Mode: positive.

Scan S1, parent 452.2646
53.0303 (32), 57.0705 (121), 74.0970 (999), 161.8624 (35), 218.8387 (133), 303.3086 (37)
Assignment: Small ions: 74.0970 C4H12N+, 57.0705 C4H9+. Ranked ion formulas (unconfirmed): C24H38NO7+, score 0.53. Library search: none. Eluted at 7.7 min.

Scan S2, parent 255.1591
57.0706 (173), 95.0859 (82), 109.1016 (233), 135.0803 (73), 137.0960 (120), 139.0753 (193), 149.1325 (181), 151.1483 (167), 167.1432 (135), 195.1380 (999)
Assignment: Neutral losses: C2H4O2 to 195.1380, C6H10O4 to 109.1016. C14H23O4+; most likely C14H22O4 as [M+H]+. No structure assigned. (p = 0.90). Eluted at 7.7 min.

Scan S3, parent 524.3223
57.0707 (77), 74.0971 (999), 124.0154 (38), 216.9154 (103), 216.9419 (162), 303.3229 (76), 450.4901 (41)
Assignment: Small ions: 74.0971 C4H12N+. Ranked ion formulas (unconfirmed): C28H46NO8+, score 0.22. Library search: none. Eluted at 7.9 min.

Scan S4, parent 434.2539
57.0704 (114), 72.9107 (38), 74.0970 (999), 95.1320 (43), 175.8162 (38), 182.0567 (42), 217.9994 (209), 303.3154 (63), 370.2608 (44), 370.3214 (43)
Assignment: Small ions: 74.0970 C4H12N+, 57.0704 C4H9+. Ranked ion formulas (unconfirmed): C24H36NO6+, score 0.48. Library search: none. Eluted at 8.2 min.

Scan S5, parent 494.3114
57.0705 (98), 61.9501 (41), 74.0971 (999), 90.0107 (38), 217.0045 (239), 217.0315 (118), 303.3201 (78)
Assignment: Best ion formula, uncertain: C27H44NO7+. This ion alone may not settle the call. (p = 0.69). Eluted at 8.3 min.

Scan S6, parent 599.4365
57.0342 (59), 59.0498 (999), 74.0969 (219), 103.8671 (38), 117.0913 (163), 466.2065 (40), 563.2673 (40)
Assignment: Assigned ions: 117.0913 C6H13O2+, 59.0498 C3H7O+. Likely PPG (10), CC(O)COC(C)COC(C)COC(C)COC(C)COC(C)COC(C)COC(C)COC(C)COC(C)CO or a close isomer (C30H62O11, [M+H]+). (p = 0.85). Eluted at 8.3 min.
Candidates for C30H62O11 [M+H]+, with the chance of each: PPG (10), CC(O)COC(C)COC(C)COC(C)COC(C)COC(C)COC(C)COC(C)COC(C)COC(C)CO (0.45); CC(O)COC(C)COC(C)COC(C)COC(C)COCC(C)OCC(C)OCC(C)OCC(C)OCC(C)O (0.11); something else (0.44)

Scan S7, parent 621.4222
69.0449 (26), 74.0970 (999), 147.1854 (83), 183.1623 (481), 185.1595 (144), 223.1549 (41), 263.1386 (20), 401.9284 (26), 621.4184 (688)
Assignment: Small ions: 74.0970 C4H12N+. Ranked ion formulas (unconfirmed): C33H57N4O7+, score 0.12. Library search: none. Eluted at 8.3 min.

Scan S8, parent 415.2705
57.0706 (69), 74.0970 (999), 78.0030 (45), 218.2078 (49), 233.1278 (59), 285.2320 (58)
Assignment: Small ions: 74.0970 C4H12N+. Ranked ion formulas (unconfirmed): C23H35N4O3+, score 0.13. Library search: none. Eluted at 8.5 min.

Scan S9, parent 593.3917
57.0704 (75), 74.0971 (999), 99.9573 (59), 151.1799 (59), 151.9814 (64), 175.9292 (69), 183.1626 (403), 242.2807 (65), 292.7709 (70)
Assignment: Small ions: 74.0971 C4H12N+, 57.0704 C4H9+. No formula scored well. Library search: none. Eluted at 8.5 min.

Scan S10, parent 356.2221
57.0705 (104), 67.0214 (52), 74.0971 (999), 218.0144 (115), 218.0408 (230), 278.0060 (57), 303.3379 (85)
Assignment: Best ion formula, uncertain: C22H30NO3+. (p = 0.77). Eluted at 8.7 min.

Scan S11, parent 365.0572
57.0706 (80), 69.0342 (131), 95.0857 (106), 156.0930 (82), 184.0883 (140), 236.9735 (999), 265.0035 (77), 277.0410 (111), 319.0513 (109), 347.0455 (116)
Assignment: Small ions: 95.0857 C7H11+. No formula scored well. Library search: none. Eluted at 8.7 min.

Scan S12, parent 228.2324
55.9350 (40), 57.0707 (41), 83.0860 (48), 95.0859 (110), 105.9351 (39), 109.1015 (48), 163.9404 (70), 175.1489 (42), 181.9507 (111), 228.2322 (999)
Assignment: Best ion formula, uncertain: C14H30NO+. This spectrum alone may not be enough to confirm it. Eluted at 8.9 min.

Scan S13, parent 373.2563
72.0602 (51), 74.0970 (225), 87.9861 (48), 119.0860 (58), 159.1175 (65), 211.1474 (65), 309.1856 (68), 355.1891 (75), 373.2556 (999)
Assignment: Small ions: 159.1175 C12H15+, 119.0860 C9H11+, 74.0970 C4H12N+. No formula scored well. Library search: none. Eluted at 9.0 min.

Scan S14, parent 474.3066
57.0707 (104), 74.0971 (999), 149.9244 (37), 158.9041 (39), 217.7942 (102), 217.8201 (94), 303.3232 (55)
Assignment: Small ions: 74.0971 C4H12N+. Ranked ion formulas (unconfirmed): C24H44NO8+, score 0.17. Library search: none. Eluted at 9.1 min.

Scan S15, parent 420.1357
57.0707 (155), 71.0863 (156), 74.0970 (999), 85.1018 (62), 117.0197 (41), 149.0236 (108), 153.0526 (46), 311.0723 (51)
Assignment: Small ions: 85.1018 C6H13+, 74.0970 C4H12N+. No formula scored well. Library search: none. Eluted at 9.8 min.

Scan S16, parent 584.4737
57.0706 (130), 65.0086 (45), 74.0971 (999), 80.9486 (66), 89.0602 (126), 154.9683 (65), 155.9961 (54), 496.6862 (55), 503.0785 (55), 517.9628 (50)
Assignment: Best ion formula, uncertain: C30H66NO9+. This scan alone may not settle the call. (p = 0.78). Eluted at 9.9 min.

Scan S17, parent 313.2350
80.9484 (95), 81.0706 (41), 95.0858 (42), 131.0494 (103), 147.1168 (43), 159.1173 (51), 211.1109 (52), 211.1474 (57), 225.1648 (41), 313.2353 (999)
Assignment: Ion formula C16H34NaO4+; adduct and structure open. This ion alone may not settle the call. Eluted at 9.9 min.

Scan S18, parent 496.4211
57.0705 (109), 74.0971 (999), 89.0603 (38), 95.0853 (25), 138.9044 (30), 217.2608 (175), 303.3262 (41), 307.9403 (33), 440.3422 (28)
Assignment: Small ions: 74.0971 C4H12N+, 57.0705 C4H9+. No formula scored well. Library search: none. Eluted at 9.9 min.

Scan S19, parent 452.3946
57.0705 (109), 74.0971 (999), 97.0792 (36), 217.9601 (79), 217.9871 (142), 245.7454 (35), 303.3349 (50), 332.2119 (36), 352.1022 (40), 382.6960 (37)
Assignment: Small ions: 74.0971 C4H12N+, 57.0705 C4H9+. No formula scored well. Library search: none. Eluted at 9.9 min.

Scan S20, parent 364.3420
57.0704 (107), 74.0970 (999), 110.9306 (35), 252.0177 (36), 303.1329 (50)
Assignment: Best ion formula, uncertain: C20H46NO4+. (p = 0.51). Eluted at 10.0 min.

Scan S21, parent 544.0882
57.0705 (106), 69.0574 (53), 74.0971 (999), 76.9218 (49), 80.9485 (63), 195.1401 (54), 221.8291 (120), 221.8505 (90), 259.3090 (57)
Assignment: Small ions: 74.0971 C4H12N+, 57.0705 C4H9+. Ranked ion formulas (unconfirmed): C28H18NO11+, score 0.22. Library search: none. Eluted at 10.3 min.

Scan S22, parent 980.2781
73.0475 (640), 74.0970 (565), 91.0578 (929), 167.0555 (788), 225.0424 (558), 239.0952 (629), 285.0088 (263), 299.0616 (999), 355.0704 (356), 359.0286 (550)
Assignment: Reads as siloxane background ion. (p = 0.95). Eluted at 11.2 min.

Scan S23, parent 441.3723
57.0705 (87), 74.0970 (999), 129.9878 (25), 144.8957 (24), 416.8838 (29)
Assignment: Small ions: 74.0970 C4H12N+, 57.0705 C4H9+. No formula scored well. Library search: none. Eluted at 11.4 min.

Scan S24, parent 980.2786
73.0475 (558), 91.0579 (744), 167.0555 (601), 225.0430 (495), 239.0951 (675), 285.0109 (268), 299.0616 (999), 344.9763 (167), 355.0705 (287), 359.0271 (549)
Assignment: Reads as siloxane background ion. (p = 0.95). Eluted at 11.6 min.

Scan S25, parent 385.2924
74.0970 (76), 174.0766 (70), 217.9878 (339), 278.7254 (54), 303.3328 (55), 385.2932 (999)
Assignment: Small ions: 174.0766 C7H12NO4+, 74.0970 C4H12N+. No formula scored well. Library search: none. Eluted at 12.7 min.

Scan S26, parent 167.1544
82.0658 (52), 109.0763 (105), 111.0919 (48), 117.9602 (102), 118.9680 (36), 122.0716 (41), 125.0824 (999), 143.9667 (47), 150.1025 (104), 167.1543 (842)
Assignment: Small ions: 109.0763 C6H9N2+, 82.0658 C5H8N+. No formula scored well. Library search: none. Eluted at 14.6 min.

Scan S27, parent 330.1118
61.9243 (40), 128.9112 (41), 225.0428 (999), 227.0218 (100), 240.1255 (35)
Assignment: Reads as siloxane background ion. This scan alone may not settle the call. (p = 0.93). Eluted at 14.7 min.

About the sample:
Source given for the study: environmental samples
MS platform: Q Exactive HF
Preparation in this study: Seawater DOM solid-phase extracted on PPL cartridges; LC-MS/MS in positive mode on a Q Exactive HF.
Extract: PPL solid-phase extraction
Setting: ocean cast 43
Material: seawater dissolved organic matter
Method: LC-MS/MS positive mode, Q Exactive HF
Study: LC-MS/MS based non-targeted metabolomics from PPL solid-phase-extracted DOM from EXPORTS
Keywords: DOM, LC-MS/MS
Accession: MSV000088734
